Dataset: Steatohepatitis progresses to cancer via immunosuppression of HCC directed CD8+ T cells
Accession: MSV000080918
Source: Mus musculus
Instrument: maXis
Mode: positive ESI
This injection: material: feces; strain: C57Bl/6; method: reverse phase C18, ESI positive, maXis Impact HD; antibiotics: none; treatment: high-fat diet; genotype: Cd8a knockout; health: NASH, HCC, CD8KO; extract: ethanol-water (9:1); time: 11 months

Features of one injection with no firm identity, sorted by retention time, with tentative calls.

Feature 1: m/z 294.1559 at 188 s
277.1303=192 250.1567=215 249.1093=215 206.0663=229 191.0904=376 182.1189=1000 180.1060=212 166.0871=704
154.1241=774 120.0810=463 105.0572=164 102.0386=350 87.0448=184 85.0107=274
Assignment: Precursor loses NH3 to 277.1303. Formula candidates: C12H24NO7+ 0.58. If C12H24NO7+: peaks explained: 277.1303 C12H21O7+, 206.0663 C7H12NO6+, 182.1189 C10H16NO2+, 166.0871 C9H12NO2+, 154.1241 C9H16NO+, 87.0448 C4H7O2+.

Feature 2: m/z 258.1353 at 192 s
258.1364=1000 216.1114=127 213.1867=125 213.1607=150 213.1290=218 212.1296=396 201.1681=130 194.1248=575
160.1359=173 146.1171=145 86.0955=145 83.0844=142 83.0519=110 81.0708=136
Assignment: Ion formula probably C12H20NO5+. This scan alone may not settle the call.

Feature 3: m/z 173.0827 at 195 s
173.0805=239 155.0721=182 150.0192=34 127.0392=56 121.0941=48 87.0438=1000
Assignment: Possibly a dimer of the ion at 87.0438. Precursor loses H2O to 155.0721. Formula candidates: C8H13O4+ 0.74. Top candidate: [M+H]+ of C8H12O4. If C8H13O4+: assigned ions: 155.0721 C8H11O3+, 127.0392 C6H7O3+, 87.0438 C4H7O2+.
